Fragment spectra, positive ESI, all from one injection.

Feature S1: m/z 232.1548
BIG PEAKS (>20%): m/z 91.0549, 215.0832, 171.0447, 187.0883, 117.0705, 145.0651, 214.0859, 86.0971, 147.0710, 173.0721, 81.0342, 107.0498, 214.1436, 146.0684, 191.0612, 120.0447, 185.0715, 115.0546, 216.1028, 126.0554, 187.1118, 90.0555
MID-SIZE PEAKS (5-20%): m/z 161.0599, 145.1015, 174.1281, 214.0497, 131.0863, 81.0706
Ion formula probably C11H22NO4+. This ion alone may not settle the call. Some main peaks are unassigned, so the spectrum may be mixed. Observed at 7.8 min.

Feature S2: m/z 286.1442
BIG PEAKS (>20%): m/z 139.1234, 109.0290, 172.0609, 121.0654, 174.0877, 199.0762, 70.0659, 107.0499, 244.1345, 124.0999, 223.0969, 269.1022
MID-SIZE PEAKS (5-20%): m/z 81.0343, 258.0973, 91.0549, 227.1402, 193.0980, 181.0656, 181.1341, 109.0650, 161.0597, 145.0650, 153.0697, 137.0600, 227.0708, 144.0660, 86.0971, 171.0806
Likely formula C17H19NO3 ([M+H]+, ion C17H20NO3+). Observed at 7.9 min.
Peak formulas, by exact mass: m/z 70.0659 C4H8N+; m/z 81.0343 C5H5O+; m/z 86.0971 C5H12N+; m/z 91.0549 C7H7+ (loss of C10H13NO3); m/z 107.0499 C7H7O+ (loss of C10H13NO2); m/z 109.0290 C6H5O2+ (loss of C11H15NO); m/z 109.0650 C7H9O+ (loss of C10H11NO2); m/z 121.0654 C8H9O+ (loss of C9H11NO2); m/z 137.0600 C8H9O2+ (loss of C9H11NO); m/z 144.0660 C6H10NO3+ (loss of C11H10); m/z 145.0650 C10H9O+ (loss of C7H11NO2); m/z 153.0697 C12H9+ (loss of C5H11NO3); m/z 161.0597 C10H9O2+ (loss of C7H11NO); m/z 171.0806 C12H11O+ (loss of C5H9NO2); m/z 181.0656 C13H9O+ (loss of C4H11NO2); m/z 199.0762 C13H11O2+ (loss of C4H9NO); m/z 227.0708 C14H11O3+ (loss of C3H9N); m/z 244.1345 C15H18NO2+ (loss of C2H2O)

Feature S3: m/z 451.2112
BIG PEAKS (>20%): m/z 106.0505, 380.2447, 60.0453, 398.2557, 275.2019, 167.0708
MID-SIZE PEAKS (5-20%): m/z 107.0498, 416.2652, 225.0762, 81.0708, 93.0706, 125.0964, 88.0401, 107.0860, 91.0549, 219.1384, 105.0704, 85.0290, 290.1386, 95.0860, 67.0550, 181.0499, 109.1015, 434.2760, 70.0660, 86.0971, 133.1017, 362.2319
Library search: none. No formula scored well. Small ions: 133.1017 C10H13+, 125.0964 C8H13O+, 109.1015 C8H13+, 107.0860 C8H11+, 107.0498 C7H7O+, 106.0505 C3H8NO3+, 105.0704 C8H9+, 95.0860 C7H11+, 93.0706 C7H9+, 91.0549 C7H7+, 88.0401 C3H6NO2+, 86.0971 C5H12N+, 85.0290 C4H5O2+, 81.0708 C6H9+, 67.0550 C5H7+. Observed at 7.9 min.

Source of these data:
Organism: Cyrtopodium glutiniferum
Mass spectrometer: Q Exactive Plus
Preparation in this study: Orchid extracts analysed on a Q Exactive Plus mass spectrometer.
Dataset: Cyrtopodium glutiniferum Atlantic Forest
